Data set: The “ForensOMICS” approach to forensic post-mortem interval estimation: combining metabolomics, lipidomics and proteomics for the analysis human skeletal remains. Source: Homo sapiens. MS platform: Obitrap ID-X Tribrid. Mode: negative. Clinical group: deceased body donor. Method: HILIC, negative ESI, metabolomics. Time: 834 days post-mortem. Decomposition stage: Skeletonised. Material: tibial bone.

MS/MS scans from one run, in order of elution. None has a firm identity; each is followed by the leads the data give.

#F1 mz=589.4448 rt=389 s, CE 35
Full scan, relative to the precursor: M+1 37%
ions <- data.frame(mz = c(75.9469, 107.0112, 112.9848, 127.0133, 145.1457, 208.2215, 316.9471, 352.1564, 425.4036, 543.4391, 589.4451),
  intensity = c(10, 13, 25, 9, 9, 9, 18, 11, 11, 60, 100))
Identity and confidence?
Tentative composition C36H61O6-. This scan alone may not settle the call.

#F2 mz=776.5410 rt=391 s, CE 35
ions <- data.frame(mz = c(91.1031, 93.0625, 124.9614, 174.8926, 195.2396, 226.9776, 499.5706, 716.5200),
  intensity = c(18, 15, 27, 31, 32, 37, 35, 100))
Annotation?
A weak lead: PE 34:1, C39H76NO8P, [M+CH3COO]-.

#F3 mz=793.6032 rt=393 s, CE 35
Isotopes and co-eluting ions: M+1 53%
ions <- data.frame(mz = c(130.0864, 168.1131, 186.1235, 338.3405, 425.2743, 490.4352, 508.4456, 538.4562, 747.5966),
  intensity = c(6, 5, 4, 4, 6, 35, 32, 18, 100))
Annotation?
Tentative composition C42H86N2O9P-. This scan alone may not settle the call.
Peak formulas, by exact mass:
m/z 747.5966 C41H84N2O7P- loss of CH2O2
m/z 538.4562 C29H65NO5P-
m/z 508.4456 C28H63NO4P-
m/z 490.4352 C28H61NO3P-
m/z 338.3405 C22H44NO-
m/z 130.0864 C6H12NO2-

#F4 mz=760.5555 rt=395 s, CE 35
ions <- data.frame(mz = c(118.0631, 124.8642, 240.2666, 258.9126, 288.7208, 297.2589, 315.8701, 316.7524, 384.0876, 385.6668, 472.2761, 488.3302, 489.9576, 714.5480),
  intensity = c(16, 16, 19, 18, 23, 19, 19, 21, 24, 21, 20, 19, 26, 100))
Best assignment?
Ion formula C41H78NO11-; adduct and structure open. This scan alone may not settle the call.
Peak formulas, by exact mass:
m/z 714.5480 C40H76NO9- loss of CH2O2
m/z 472.2761 C20H42NO11-
m/z 297.2589 C22H33-
m/z 240.2666 C16H34N-

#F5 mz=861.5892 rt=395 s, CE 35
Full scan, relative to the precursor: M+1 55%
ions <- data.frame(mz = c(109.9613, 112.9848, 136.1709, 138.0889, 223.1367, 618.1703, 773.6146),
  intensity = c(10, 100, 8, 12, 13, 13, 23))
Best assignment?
Tentative composition C43H87N2NaO11P-. This ion alone may not settle the call.
Peak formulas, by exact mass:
m/z 138.0889 C6H13NNaO-
m/z 112.9848 C2H2NaO4-

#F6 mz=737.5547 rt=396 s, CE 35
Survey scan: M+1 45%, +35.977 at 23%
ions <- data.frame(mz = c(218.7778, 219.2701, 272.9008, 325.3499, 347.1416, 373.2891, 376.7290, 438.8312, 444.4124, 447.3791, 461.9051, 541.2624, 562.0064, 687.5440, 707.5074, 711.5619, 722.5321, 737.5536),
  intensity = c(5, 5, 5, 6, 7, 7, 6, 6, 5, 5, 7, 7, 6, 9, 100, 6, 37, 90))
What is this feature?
Candidate ion formulas, none certain: C43H77O9- 0.31.

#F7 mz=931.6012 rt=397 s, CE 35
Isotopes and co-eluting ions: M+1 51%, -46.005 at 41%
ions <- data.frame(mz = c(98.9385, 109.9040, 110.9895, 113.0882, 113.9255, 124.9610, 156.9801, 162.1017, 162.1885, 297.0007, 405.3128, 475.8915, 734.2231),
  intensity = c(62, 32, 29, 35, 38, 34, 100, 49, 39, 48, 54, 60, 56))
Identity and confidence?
Tentative composition C51H86F3O11-. This ion alone may not settle the call. Much of the strong signal is not assigned to this ion.

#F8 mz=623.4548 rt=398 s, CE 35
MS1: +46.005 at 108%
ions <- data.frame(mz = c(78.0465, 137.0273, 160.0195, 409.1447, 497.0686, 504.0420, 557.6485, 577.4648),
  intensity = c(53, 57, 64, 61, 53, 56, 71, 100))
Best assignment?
Tentative composition C34H62F3O6-. This ion alone may not settle the call. Much of the strong signal is not assigned to this ion.
